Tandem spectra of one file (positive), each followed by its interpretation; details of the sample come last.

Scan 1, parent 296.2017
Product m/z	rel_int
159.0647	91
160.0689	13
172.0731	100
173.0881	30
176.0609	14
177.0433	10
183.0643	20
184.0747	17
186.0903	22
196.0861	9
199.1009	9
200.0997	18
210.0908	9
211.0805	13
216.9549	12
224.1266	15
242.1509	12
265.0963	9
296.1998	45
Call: Best ion formula, uncertain: C20H26NO+. A better scan would help confirm this. Much of the strong signal is not assigned to this ion. Observed at 262 s.

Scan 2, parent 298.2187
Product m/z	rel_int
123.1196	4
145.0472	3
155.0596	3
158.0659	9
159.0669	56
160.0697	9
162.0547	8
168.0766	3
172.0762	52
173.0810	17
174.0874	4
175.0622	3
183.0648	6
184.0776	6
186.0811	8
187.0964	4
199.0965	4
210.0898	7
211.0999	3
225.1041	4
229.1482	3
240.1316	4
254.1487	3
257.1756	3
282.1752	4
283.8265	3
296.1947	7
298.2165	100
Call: Best ion formula, uncertain: C20H28NO+. A better scan would help confirm this. Observed at 264 s.
Peak formulas, by exact mass: 172.0762 = C11H10NO+; 184.0776 = C12H10NO+; 298.2165 = C20H28NO+ (precursor)

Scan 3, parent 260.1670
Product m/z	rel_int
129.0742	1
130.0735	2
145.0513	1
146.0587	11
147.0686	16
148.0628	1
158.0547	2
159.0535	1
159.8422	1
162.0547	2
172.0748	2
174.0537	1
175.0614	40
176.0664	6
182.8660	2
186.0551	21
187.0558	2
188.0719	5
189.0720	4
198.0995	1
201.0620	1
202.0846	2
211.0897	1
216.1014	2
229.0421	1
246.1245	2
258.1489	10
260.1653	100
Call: Likely formula C16H21NO2 ([M+H]+, ion C16H22NO2+). Observed at 264 s.
Peak formulas, by exact mass: 146.0587 = C9H8NO+; 162.0547 = C9H8NO2+ (loss of C7H14); 172.0748 = C11H10NO+ (loss of C5H12O); 188.0719 = C11H10NO2+ (loss of C5H12); 202.0846 = C12H12NO2+ (loss of C4H10); 216.1014 = C13H14NO2+ (loss of C3H8); 260.1653 = C16H22NO2+ (precursor)
Candidates for C16H21NO2 [M+H]+, with the chance of each: 2-heptyl-3-hydroxy-4(1H)-Quinolone, CCCCCCCc1nc2ccccc2c(O)c1O: 0.38; something else: 0.62

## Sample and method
Species: Pseudomonas aeruginosa
Acquired on: microTOF LC
Genotype: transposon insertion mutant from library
Strain: PA14
Extract: ethyl acetate/methanol
Dataset: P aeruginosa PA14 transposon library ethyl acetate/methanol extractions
